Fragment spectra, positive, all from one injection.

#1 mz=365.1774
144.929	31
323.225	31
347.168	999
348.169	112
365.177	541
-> Formula candidates: C20H29O4S+ 0.67. The first would be C20H28O4S as [M+H]+. It comes off at 157 s.

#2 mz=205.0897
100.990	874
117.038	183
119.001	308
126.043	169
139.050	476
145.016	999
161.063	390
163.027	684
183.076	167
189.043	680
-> Not annotated. It comes off at 179 s.

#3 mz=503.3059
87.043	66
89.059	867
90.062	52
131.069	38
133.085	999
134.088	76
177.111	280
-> Ion formula probably C22H47O12+. Another ion of the same compound would help confirm this. It comes off at 199 s.
Peak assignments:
  87.043: C4H7O2+
  89.059: C4H9O2+
  177.111: C8H17O4+

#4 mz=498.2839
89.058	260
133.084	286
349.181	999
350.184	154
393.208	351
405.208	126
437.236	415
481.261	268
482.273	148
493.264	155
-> Ion formula probably C22H45NO9P+. The call may need more than this one scan. It comes off at 233 s.

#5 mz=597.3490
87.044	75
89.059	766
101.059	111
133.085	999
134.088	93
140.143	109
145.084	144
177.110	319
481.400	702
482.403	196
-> By mass alone: 140.143 C9H18N+, 101.059 C5H9O2+, 87.044 C4H7O2+. It comes off at 244 s.

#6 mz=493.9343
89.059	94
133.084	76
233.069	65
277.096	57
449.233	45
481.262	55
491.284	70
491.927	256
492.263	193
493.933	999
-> By mass alone: 89.059 C4H9O2+. Possible markers: 89.059 (polyethylene glycol unit). It comes off at 254 s.

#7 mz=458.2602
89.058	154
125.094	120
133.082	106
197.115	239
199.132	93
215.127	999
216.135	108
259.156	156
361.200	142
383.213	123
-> No annotation. It comes off at 284 s.

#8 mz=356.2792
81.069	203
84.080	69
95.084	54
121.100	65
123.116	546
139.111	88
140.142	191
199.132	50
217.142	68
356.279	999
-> The ion is C20H38NO4+. This scan alone may not settle the call. It comes off at 287 s.

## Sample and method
Source given for the study: Marine Sediment
Mass spectrometer: impact
Sample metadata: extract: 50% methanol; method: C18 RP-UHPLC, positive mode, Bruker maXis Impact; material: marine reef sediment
Title: SEED Sediment Samples Dec 2018
Keywords: Marine Sediment, Reef, Soil
